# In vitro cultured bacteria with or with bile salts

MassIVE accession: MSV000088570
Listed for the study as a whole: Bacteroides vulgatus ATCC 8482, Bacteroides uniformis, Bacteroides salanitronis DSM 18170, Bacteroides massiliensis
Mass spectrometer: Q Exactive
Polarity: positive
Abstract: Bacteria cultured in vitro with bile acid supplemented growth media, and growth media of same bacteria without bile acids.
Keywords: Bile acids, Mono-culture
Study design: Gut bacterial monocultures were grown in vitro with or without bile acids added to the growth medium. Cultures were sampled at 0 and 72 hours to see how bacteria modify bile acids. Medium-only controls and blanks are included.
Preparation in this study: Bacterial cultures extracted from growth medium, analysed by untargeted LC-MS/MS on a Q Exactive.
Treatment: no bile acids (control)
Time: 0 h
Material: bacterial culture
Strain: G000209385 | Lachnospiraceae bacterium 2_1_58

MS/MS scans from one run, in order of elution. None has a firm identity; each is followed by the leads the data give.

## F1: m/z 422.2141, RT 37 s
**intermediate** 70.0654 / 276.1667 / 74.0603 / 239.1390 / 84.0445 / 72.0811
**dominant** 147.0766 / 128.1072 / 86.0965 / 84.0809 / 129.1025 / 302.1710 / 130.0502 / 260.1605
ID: Likely formula C17H31N3O9 ([M+H]+, ion C17H32N3O9+). Confidence 0.78.
Peak formulas, by exact mass: 302.1710 C13H24N3O5+ (C4H8O4 lost); 260.1605 C11H22N3O4+ (C6H10O5 lost); 239.1390 C12H19N2O3+ (C5H13NO6 lost); 147.0766 C5H11N2O3+; 130.0502 C5H8NO3+; 129.1025 C6H13N2O+; 128.1072 C7H14NO+; 86.0965 C5H12N+; 84.0809 C5H10N+; 84.0445 C4H6NO+; 74.0603 C3H8NO+; 72.0811 C4H10N+; 70.0654 C4H8N+

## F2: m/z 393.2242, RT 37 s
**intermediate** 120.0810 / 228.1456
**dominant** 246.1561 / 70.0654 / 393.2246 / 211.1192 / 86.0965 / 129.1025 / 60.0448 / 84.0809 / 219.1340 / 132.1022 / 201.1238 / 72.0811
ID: Tentatively Ala-Arg-Phe, CC(N)C(=O)NC(CCCN=C(N)N)C(=O)NC(Cc1ccccc1)C(=O)O or a related isomer (C18H28N6O4, [M+H]+). Confidence 0.52.
Chance of each structure for C18H28N6O4 [M+H]+: Ala-Arg-Phe, CC(N)C(=O)NC(CCCN=C(N)N)C(=O)NC(Cc1ccccc1)C(=O)O 0.18; Phe-Ala-Arg, CC(NC(=O)C(N)Cc1ccccc1)C(=O)NC(CCCNC(=N)N)C(=O)O 0.12; other 0.70
Peak formulas, by exact mass: 393.2246 C18H29N6O4+ (precursor); 246.1561 C9H20N5O3+ (C9H9NO lost); 228.1456 C9H18N5O2+ (C9H11NO2 lost); 219.1340 C9H19N2O4+ (C9H10N4 lost); 211.1192 C9H15N4O2+ (C9H14N2O2 lost); 201.1238 C9H17N2O3+ (C9H12N4O lost); 132.1022 C6H14NO2+; 129.1025 C6H13N2O+; 120.0810 C8H10N+; 86.0965 C5H12N+; 84.0809 C5H10N+; 72.0811 C4H10N+; 70.0654 C4H8N+; 60.0448 C2H6NO+

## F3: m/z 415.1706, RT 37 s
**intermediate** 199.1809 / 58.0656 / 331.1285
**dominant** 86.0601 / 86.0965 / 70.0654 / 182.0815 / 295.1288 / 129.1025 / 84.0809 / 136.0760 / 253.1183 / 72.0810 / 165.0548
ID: Likely formula C18H26N2O9 ([M+H]+, ion C18H27N2O9+). Confidence 0.78.
Chance of each structure for C18H26N2O9 [M+H]+: CC(NC1OC(CO)C(O)C(O)C1O)C(=O)NC(Cc1ccc(O)cc1)C(=O)O (in silico) 0.13; other 0.87
Peak formulas, by exact mass: 331.1285 C17H19N2O5+ (CH8O4 lost); 295.1288 C14H19N2O5+ (C4H8O4 lost); 253.1183 C12H17N2O4+ (C6H10O5 lost); 199.1809 C11H23N2O+; 182.0815 C9H12NO3+; 165.0548 C9H9O3+; 136.0760 C8H10NO+; 129.1025 C6H13N2O+; 86.0965 C5H12N+; 86.0601 C4H8NO+; 84.0809 C5H10N+; 72.0810 C4H10N+; 70.0654 C4H8N+; 58.0656 C3H8N+

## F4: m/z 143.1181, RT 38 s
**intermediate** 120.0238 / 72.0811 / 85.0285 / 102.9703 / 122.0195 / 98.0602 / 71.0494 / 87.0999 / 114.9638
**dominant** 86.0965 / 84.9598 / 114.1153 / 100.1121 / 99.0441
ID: Ion formula probably C7H15N2O+. This scan alone may not settle the call. Confidence 0.80.
Peak formulas, by exact mass: 100.1121 C6H14N+ (HNCO lost); 98.0602 C5H8NO+ (C2H7N lost); 86.0965 C5H12N+ (C2H3NO lost); 72.0811 C4H10N+ (C3H5NO lost); 71.0494 C4H7O+ (C3H8N2 lost)

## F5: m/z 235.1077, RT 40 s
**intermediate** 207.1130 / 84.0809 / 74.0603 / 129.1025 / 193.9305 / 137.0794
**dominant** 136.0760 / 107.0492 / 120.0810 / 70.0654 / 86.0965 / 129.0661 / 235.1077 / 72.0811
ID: Tentatively cyclo(L-Tyr-Ala), CC1NC(=O)C(Cc2ccc(O)cc2)NC1=O or a related isomer (C12H14N2O3, [M+H]+). Confidence 0.69.
Chance of each structure for C12H14N2O3 [M+H]+: cyclo(L-Tyr-Ala), CC1NC(=O)C(Cc2ccc(O)cc2)NC1=O 0.69; other 0.31
Peak formulas, by exact mass: 235.1077 C12H15N2O3+ (precursor); 207.1130 C11H15N2O2+ (CO lost); 136.0760 C8H10NO+ (C4H5NO2 lost); 129.0661 C5H9N2O2+ (C7H6O lost); 120.0810 C8H10N+ (C4H5NO3 lost); 107.0492 C7H7O+ (C5H8N2O2 lost); 84.0809 C5H10N+ (C7H5NO3 lost); 74.0603 C3H8NO+ (C9H7NO2 lost); 72.0811 C4H10N+ (C8H5NO3 lost); 70.0654 C4H8N+ (C8H7NO3 lost)

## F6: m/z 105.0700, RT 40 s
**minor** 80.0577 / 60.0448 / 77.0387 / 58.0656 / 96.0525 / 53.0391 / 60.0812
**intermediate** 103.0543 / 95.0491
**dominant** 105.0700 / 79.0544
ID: The ion is C8H9+.

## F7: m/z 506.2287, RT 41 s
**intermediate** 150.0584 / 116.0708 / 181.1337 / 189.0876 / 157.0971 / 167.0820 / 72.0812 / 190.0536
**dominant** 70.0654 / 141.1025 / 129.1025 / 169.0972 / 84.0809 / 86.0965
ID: Likely formula C20H35N5O8S ([M+H]+, ion C20H36N5O8S+). Confidence 0.87.
Chance of each structure for C20H35N5O8S [M+H]+: CSCCC(NC(=O)C(NC(=O)C(CO)NC(=O)C1CCCN1C(=O)C(C)N)C(C)O)C(=O)O (in silico) 0.19; other 0.81
Peak formulas, by exact mass: 190.0536 C7H12NO3S+; 189.0876 C7H13N2O4+; 181.1337 C10H17N2O+; 169.0972 C8H13N2O2+; 167.0820 C8H11N2O2+; 157.0971 C7H13N2O2+; 150.0584 C5H12NO2S+; 141.1025 C7H13N2O+; 129.1025 C6H13N2O+; 116.0708 C5H10NO2+; 86.0965 C5H12N+; 84.0809 C5H10N+; 72.0812 C4H10N+; 70.0654 C4H8N+

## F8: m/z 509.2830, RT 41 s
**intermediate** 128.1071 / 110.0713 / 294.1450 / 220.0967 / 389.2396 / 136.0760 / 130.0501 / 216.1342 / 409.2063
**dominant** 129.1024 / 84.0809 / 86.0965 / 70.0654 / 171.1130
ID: Fragments with one fitting formula: 171.1130 C8H15N2O2+, 136.0760 C8H10NO+, 130.0501 C5H8NO3+, 129.1024 C6H13N2O+, 128.1071 C7H14NO+, 110.0713 C5H8N3+, 86.0965 C5H12N+, 84.0809 C5H10N+, 70.0654 C4H8N+. Commonly read as 86.0965 (leucine or isoleucine immonium), 84.0809 (lysine or pipecolate immonium), 70.0654 (proline immonium), though other structures fit. Formula: undetermined. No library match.

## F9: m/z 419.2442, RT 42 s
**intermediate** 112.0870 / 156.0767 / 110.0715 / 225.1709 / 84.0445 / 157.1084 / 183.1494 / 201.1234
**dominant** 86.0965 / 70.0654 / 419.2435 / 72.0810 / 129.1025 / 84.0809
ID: Ion formula probably C17H35N6O4S+. Confidence 0.67.
Peak formulas, by exact mass: 419.2435 C17H35N6O4S+ (precursor); 225.1709 C11H21N4O+ (C6H14N2O3S lost); 201.1234 C9H17N2O3+; 183.1494 C10H19N2O+; 157.1084 C6H13N4O+; 156.0767 C6H10N3O2+; 129.1025 C6H13N2O+; 112.0870 C5H10N3+; 110.0715 C5H8N3+; 86.0965 C5H12N+; 84.0809 C5H10N+; 84.0445 C4H6NO+; 72.0810 C4H10N+; 70.0654 C4H8N+

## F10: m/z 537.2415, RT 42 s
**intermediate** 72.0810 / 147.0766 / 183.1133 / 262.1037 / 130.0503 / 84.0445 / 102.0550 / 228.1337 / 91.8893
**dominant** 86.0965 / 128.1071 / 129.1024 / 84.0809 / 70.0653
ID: Ion formula probably C21H37N4O12+. Another ion of the same compound would help confirm this. Confidence 0.58.
Peak formulas, by exact mass: 262.1037 C9H16N3O6+; 228.1337 C10H18N3O3+; 183.1133 C9H15N2O2+; 147.0766 C5H11N2O3+; 130.0503 C5H8NO3+; 129.1024 C6H13N2O+; 128.1071 C7H14NO+; 102.0550 C4H8NO2+; 86.0965 C5H12N+; 84.0809 C5H10N+; 84.0445 C4H6NO+; 72.0810 C4H10N+; 70.0653 C4H8N+

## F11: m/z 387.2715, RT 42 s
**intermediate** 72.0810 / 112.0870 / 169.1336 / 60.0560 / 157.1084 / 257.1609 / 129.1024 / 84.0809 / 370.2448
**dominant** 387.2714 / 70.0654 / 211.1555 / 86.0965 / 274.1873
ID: Likely formula C17H34N6O4 ([M+H]+, ion C17H35N6O4+). Confidence 0.99.
Chance of each structure for C17H34N6O4 [M+H]+: Arg-Val-Ile, CCC(C)C(NC(=O)C(NC(=O)C(N)CCCN=C(N)N)C(C)C)C(=O)O 0.17; Arg-Val-Leu, CC(C)CC(NC(=O)C(NC(=O)C(N)CCCN=C(N)N)C(C)C)C(=O)O 0.09; other 0.74
Peak formulas, by exact mass: 387.2714 C17H35N6O4+ (precursor); 370.2448 C17H32N5O4+ (NH3 lost); 274.1873 C11H24N5O3+ (C6H11NO lost); 257.1609 C11H21N4O3+ (C6H14N2O lost); 211.1555 C10H19N4O+ (C7H16N2O3 lost); 169.1336 C9H17N2O+; 157.1084 C6H13N4O+; 129.1024 C6H13N2O+; 112.0870 C5H10N3+; 86.0965 C5H12N+; 84.0809 C5H10N+; 72.0810 C4H10N+; 70.0654 C4H8N+

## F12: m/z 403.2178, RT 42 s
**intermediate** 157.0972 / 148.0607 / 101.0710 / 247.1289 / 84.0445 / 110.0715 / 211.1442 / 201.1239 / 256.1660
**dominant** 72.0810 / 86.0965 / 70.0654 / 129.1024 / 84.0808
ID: Ion formula probably C17H31N4O7+. Confidence 0.53.
Peak formulas, by exact mass: 256.1660 C12H22N3O3+ (C5H9NO4 lost); 247.1289 C10H19N2O5+ (C7H12N2O2 lost); 211.1442 C11H19N2O2+ (C6H12N2O5 lost); 201.1239 C9H17N2O3+; 157.0972 C7H13N2O2+; 148.0607 C5H10NO4+; 129.1024 C6H13N2O+; 110.0715 C5H8N3+; 101.0710 C4H9N2O+; 86.0965 C5H12N+; 84.0808 C5H10N+; 84.0445 C4H6NO+; 72.0810 C4H10N+; 70.0654 C4H8N+

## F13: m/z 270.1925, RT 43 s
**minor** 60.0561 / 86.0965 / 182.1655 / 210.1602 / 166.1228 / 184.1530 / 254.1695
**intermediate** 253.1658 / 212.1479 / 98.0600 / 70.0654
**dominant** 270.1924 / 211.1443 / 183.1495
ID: Tentatively cyclo(L-Leu-Arg), CC(C)CC1NC(=O)C(CCCNC(=N)N)NC1=O or a related isomer (C12H23N5O2, [M+H]+). Confidence 0.51.
Chance of each structure for C12H23N5O2 [M+H]+: cyclo(L-Leu-Arg), CC(C)CC1NC(=O)C(CCCNC(=N)N)NC1=O 0.36; CCC(C)C1NC(=O)C(CCCNC(=N)N)NC1=O (in silico) 0.08; other 0.56
Peak formulas, by exact mass: 270.1924 C12H24N5O2+ (precursor); 253.1658 C12H21N4O2+ (NH3 lost); 211.1443 C11H19N2O2+ (CH5N3 lost); 183.1495 C10H19N2O+ (C2H5N3O lost); 98.0600 C5H8NO+ (C7H16N4O lost); 86.0965 C5H12N+ (C7H12N4O2 lost); 70.0654 C4H8N+

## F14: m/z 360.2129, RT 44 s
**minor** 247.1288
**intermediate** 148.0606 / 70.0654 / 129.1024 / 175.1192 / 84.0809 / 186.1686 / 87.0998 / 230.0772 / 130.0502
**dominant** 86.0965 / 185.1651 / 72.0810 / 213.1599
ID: Tentatively Leu-Val-Glu, CC(C)CC(N)C(=O)NC(C(=O)NC(CCC(=O)O)C(=O)O)C(C)C or a related isomer (C16H29N3O6, [M+H]+). Confidence 0.51.
Chance of each structure for C16H29N3O6 [M+H]+: Val-Ile-Glu, CCC(C)C(NC(=O)C(N)C(C)C)C(=O)NC(CCC(=O)O)C(=O)O 0.06; Leu-Val-Glu, CC(C)CC(N)C(=O)NC(C(=O)NC(CCC(=O)O)C(=O)O)C(C)C 0.04; Ile-Val-Glu, CCC(C)C(N)C(=O)NC(C(=O)NC(CCC(=O)O)C(=O)O)C(C)C 0.04; other 0.86
Peak formulas, by exact mass: 247.1288 C10H19N2O5+ (C6H11NO lost); 230.0772 C8H12N3O5+ (C8H18O lost); 213.1599 C11H21N2O2+ (C5H9NO4 lost); 185.1651 C10H21N2O+ (C6H9NO5 lost); 148.0606 C5H10NO4+; 130.0502 C5H8NO3+; 129.1024 C6H13N2O+; 86.0965 C5H12N+; 84.0809 C5H10N+; 72.0810 C4H10N+; 70.0654 C4H8N+

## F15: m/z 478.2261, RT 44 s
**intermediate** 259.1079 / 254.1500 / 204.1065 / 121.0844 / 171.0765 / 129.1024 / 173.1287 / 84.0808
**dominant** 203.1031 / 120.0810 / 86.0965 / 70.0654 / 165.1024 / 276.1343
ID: Fragments with one fitting formula: 173.1287 C8H17N2O2+, 171.0765 C7H11N2O3+, 165.1024 C9H13N2O+, 129.1024 C6H13N2O+, 120.0810 C8H10N+, 86.0965 C5H12N+, 84.0808 C5H10N+, 70.0654 C4H8N+. Commonly read as 120.0810 (phenylalanine immonium), 86.0965 (leucine or isoleucine immonium), 70.0654 (proline immonium), though other structures fit. Formula: undetermined. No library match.

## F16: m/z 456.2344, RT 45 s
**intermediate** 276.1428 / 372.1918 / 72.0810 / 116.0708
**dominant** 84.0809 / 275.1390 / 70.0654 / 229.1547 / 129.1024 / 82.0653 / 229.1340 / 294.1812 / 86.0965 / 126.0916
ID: Ion formula probably C21H34N3O8+. Confidence 0.56.
Peak formulas, by exact mass: 372.1918 C20H26N3O4+ (CH8O4 lost); 294.1812 C15H24N3O3+ (C6H10O5 lost); 275.1390 C15H19N2O3+ (C6H15NO5 lost); 229.1547 C11H21N2O3+; 229.1340 C14H17N2O+; 129.1024 C6H13N2O+; 126.0916 C7H12NO+; 116.0708 C5H10NO2+; 86.0965 C5H12N+; 84.0809 C5H10N+; 82.0653 C5H8N+; 72.0810 C4H10N+; 70.0654 C4H8N+

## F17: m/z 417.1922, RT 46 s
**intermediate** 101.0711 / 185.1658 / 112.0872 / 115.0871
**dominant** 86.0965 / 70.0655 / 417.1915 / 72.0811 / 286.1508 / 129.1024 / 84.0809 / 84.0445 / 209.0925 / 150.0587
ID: Fragments with one fitting formula: 129.1024 C6H13N2O+, 115.0871 C5H11N2O+, 112.0872 C5H10N3+, 101.0711 C4H9N2O+, 86.0965 C5H12N+, 84.0809 C5H10N+, 84.0445 C4H6NO+, 72.0811 C4H10N+, 70.0655 C4H8N+. Commonly read as 86.0965 (leucine or isoleucine immonium), 84.0809 (lysine or pipecolate immonium), 84.0445 (glutamate or glutamine fragment), though other structures fit. Formula candidates: C24H25N4O3+ (score 0.29, explains 82%). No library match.

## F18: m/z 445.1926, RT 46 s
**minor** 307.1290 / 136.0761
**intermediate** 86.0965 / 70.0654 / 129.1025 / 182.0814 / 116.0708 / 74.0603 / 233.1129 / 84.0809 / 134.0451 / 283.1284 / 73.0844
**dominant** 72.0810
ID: Likely formula C18H28N4O9 ([M+H]+, ion C18H29N4O9+). Confidence 0.81.
Chance of each structure for C18H28N4O9 [M+H]+: CC(C)C(NC(=O)C(NC(=O)C1CCC(=O)N1)C(C)O)C(=O)NC(CC(=O)O)C(=O)O (in silico) 0.08; CC(C)C(NC(=O)C(CCO)NC(=O)C1CCC(=O)N1)C(=O)NC(CC(=O)O)C(=O)O (in silico) 0.04; other 0.88
Peak formulas, by exact mass: 307.1290 C15H19N2O5+ (C3H10N2O4 lost); 283.1284 C13H19N2O5+ (C5H10N2O4 lost); 233.1129 C9H17N2O5+; 182.0814 C9H12NO3+; 136.0761 C8H10NO+; 134.0451 C4H8NO4+; 129.1025 C6H13N2O+; 116.0708 C5H10NO2+; 86.0965 C5H12N+; 84.0809 C5H10N+; 74.0603 C3H8NO+; 72.0810 C4H10N+; 70.0654 C4H8N+

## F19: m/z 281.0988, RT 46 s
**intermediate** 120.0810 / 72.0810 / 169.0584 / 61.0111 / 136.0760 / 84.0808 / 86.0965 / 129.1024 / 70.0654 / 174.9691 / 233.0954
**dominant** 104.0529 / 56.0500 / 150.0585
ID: [M+H]+ of C10H20N2O3S2; probably H-met-met-oh, CSCCC(N)C(=O)NC(CCSC)C(=O)O or a near isomer. Confidence 0.76.
Chance of each structure for C10H20N2O3S2 [M+H]+: H-met-met-oh, CSCCC(N)C(=O)NC(CCSC)C(=O)O 0.76; other 0.24
Peak formulas, by exact mass: 233.0954 C9H17N2O3S+ (CH4S lost); 150.0585 C5H12NO2S+ (C5H9NOS lost); 136.0760 C8H10NO+ (C2H11NO2S2 lost); 129.1024 C6H13N2O+ (C4H8O2S2 lost); 120.0810 C8H10N+ (C2H11NO3S2 lost); 104.0529 C4H10NS+ (C6H11NO3S lost); 86.0965 C5H12N+ (C5H9NO3S2 lost); 84.0808 C5H10N+ (C5H11NO3S2 lost); 72.0810 C4H10N+; 70.0654 C4H8N+; 61.0111 C2H5S+; 56.0500 C3H6N+

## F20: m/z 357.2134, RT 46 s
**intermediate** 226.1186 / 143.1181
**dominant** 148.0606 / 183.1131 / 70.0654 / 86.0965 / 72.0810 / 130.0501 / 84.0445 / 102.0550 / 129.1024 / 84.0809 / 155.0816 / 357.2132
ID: Likely formula C16H28N4O5 ([M+H]+, ion C16H29N4O5+). Confidence 0.90.
Peak formulas, by exact mass: 357.2132 C16H29N4O5+ (precursor); 226.1186 C10H16N3O3+ (C6H13NO2 lost); 183.1131 C9H15N2O2+ (C7H14N2O3 lost); 155.0816 C7H11N2O2+; 148.0606 C5H10NO4+; 143.1181 C7H15N2O+; 130.0501 C5H8NO3+; 129.1024 C6H13N2O+; 102.0550 C4H8NO2+; 86.0965 C5H12N+; 84.0809 C5H10N+; 84.0445 C4H6NO+; 72.0810 C4H10N+; 70.0654 C4H8N+

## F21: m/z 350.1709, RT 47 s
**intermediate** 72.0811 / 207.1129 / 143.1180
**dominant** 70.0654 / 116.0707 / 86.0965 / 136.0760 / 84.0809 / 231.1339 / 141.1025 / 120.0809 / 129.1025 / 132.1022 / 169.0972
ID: Tentatively Ala-Tyr-Pro, CC(N)C(=O)NC(Cc1ccc(O)cc1)C(=O)N1CCCC1C(=O)O or a related isomer (C17H23N3O5, [M+H]+). Confidence 0.51.
Chance of each structure for C17H23N3O5 [M+H]+: Ala-Tyr-Pro, CC(N)C(=O)NC(Cc1ccc(O)cc1)C(=O)N1CCCC1C(=O)O 0.11; Tyr-Ala-Pro, CC(NC(=O)C(N)Cc1ccc(O)cc1)C(=O)N1CCCC1C(=O)O 0.09; other 0.80
Peak formulas, by exact mass: 231.1339 C10H19N2O4+ (C7H5NO lost); 207.1129 C11H15N2O2+ (C6H9NO3 lost); 169.0972 C8H13N2O2+ (C9H11NO3 lost); 143.1180 C7H15N2O+; 141.1025 C7H13N2O+; 136.0760 C8H10NO+; 132.1022 C6H14NO2+; 129.1025 C6H13N2O+; 120.0809 C8H10N+; 116.0707 C5H10NO2+; 86.0965 C5H12N+; 84.0809 C5H10N+; 72.0811 C4H10N+; 70.0654 C4H8N+

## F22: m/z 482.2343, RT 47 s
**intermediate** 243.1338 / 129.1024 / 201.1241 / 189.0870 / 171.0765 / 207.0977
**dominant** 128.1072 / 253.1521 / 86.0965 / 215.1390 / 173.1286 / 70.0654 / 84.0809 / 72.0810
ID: Formula candidates: C19H36N3O11+ (score 0.56, explains 100%). Under C19H36N3O11+: main product ions: 243.1338 C11H19N2O4+, 215.1390 C10H19N2O3+, 207.0977 C7H15N2O5+, 201.1241 C9H17N2O3+, 189.0870 C7H13N2O4+, 173.1286 C8H17N2O2+, 171.0765 C7H11N2O3+, 129.1024 C6H13N2O+, 128.1072 C7H14NO+, 86.0965 C5H12N+, 84.0809 C5H10N+, 72.0810 C4H10N+, 70.0654 C4H8N+. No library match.

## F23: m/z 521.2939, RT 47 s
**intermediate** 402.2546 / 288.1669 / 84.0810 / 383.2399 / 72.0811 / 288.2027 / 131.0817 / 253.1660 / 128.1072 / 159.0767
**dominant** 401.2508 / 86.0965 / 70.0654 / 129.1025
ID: Fragments with one fitting formula: 159.0767 C6H11N2O3+, 131.0817 C5H11N2O2+, 129.1025 C6H13N2O+, 128.1072 C7H14NO+, 86.0965 C5H12N+, 84.0810 C5H10N+, 72.0811 C4H10N+, 70.0654 C4H8N+. Commonly read as 86.0965 (leucine or isoleucine immonium), 84.0810 (lysine or pipecolate immonium), 70.0654 (proline immonium), though other structures fit. Formula: undetermined. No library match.

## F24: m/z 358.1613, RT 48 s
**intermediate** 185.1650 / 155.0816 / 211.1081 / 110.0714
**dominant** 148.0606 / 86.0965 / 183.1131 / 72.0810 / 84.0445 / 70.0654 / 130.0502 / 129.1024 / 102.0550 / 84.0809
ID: Likely formula C15H23N3O7 ([M+H]+, ion C15H24N3O7+). Confidence 0.83.
Peak formulas, by exact mass: 211.1081 C10H15N2O3+ (C5H9NO4 lost); 185.1650 C10H21N2O+ (C5H3NO6 lost); 183.1131 C9H15N2O2+ (C6H9NO5 lost); 155.0816 C7H11N2O2+; 148.0606 C5H10NO4+; 130.0502 C5H8NO3+; 129.1024 C6H13N2O+; 110.0714 C5H8N3+; 102.0550 C4H8NO2+; 86.0965 C5H12N+; 84.0809 C5H10N+; 84.0445 C4H6NO+; 72.0810 C4H10N+; 70.0654 C4H8N+

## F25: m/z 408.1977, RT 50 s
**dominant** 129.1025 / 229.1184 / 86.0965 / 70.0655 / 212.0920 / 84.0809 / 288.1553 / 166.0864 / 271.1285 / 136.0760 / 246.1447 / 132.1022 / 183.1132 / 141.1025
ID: Likely formula C16H29N3O9 ([M+H]+, ion C16H30N3O9+). Confidence 0.76.
Peak formulas, by exact mass: 288.1553 C12H22N3O5+ (C4H8O4 lost); 271.1285 C12H19N2O5+ (C4H11NO4 lost); 246.1447 C10H20N3O4+ (C6H10O5 lost); 229.1184 C10H17N2O4+ (C6H13NO5 lost); 212.0920 C10H14NO4+ (C6H16N2O5 lost); 183.1132 C9H15N2O2+; 166.0864 C9H12NO2+; 141.1025 C7H13N2O+; 136.0760 C8H10NO+; 132.1022 C6H14NO2+; 129.1025 C6H13N2O+; 86.0965 C5H12N+; 84.0809 C5H10N+; 70.0655 C4H8N+

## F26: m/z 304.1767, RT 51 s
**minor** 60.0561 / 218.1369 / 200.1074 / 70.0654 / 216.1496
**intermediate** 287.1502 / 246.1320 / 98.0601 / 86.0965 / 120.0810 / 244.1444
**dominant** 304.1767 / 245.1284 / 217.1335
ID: [M+H]+ of C15H21N5O2; probably N=C(N)NCCCC1NC(=O)C(Cc2ccccc2)NC1=O or a near isomer. Confidence 0.76.
Chance of each structure for C15H21N5O2 [M+H]+: N=C(N)NCCCC1NC(=O)C(Cc2ccccc2)NC1=O 0.76; other 0.24
Peak formulas, by exact mass: 304.1767 C15H22N5O2+ (precursor); 287.1502 C15H19N4O2+ (NH3 lost); 245.1284 C14H17N2O2+ (CH5N3 lost); 244.1444 C14H18N3O+ (CH4N2O lost); 217.1335 C13H17N2O+ (C2H5N3O lost); 200.1074 C13H14NO+ (C2H8N4O lost); 120.0810 C8H10N+ (C7H12N4O2 lost); 98.0601 C5H8NO+; 86.0965 C5H12N+; 70.0654 C4H8N+

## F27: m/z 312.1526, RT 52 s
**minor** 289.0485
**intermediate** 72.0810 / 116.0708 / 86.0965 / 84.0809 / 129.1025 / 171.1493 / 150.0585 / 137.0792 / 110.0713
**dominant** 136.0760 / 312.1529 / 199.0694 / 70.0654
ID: Likely formula C12H23N3O5 ([M+Na]+, ion C12H23N3NaO5+). This scan alone may not settle the call. Confidence 0.72.
Peak formulas, by exact mass: 312.1529 C12H23N3NaO5+ (precursor); 199.0694 C6H12N2NaO4+ (C6H11NO lost); 171.1493 C9H19N2O+ (C3H4NNaO4 lost); 136.0760 C8H10NO+ (C4H13N2NaO4 lost); 129.1025 C6H13N2O+ (C6H10NNaO4 lost); 116.0708 C5H10NO2+ (C7H13N2NaO3 lost); 110.0713 C5H8N3+; 86.0965 C5H12N+; 84.0809 C5H10N+; 72.0810 C4H10N+; 70.0654 C4H8N+

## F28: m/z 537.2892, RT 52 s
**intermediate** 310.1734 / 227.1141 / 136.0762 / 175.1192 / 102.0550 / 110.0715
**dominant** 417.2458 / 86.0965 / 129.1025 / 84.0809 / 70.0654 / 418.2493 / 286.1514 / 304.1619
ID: Fragments with one fitting formula: 136.0762 C8H10NO+, 129.1025 C6H13N2O+, 110.0715 C5H8N3+, 102.0550 C4H8NO2+, 86.0965 C5H12N+, 84.0809 C5H10N+, 70.0654 C4H8N+. Commonly read as 136.0762 (tyrosine immonium), 86.0965 (leucine or isoleucine immonium), 84.0809 (lysine or pipecolate immonium), though other structures fit. Formula candidates: C21H41N6O10+ (score 0.12, explains 94%). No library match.

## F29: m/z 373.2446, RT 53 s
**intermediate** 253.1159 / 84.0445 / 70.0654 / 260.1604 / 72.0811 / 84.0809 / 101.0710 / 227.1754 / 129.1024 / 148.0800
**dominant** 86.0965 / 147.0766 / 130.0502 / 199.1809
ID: Tentatively Ile-Ile-Gln, CCC(C)C(N)C(=O)NC(C(=O)NC(CCC(N)=O)C(=O)O)C(C)CC or a related isomer (C17H32N4O5, [M+H]+). Confidence 0.52.
Chance of each structure for C17H32N4O5 [M+H]+: Ile-Ile-Gln, CCC(C)C(N)C(=O)NC(C(=O)NC(CCC(N)=O)C(=O)O)C(C)CC 0.12; Ile-Leu-Gln, CCC(C)C(N)C(=O)NC(CC(C)C)C(=O)NC(CCC(N)=O)C(=O)O 0.04; Leu-Leu-Gln, CC(C)CC(N)C(=O)NC(CC(C)C)C(=O)NC(CCC(N)=O)C(=O)O 0.03; other 0.81
Peak formulas, by exact mass: 260.1604 C11H22N3O4+ (C6H11NO lost); 227.1754 C12H23N2O2+ (C5H10N2O3 lost); 199.1809 C11H23N2O+ (C6H10N2O4 lost); 147.0766 C5H11N2O3+; 130.0502 C5H8NO3+; 129.1024 C6H13N2O+; 101.0710 C4H9N2O+; 86.0965 C5H12N+; 84.0809 C5H10N+; 84.0445 C4H6NO+; 72.0811 C4H10N+; 70.0654 C4H8N+
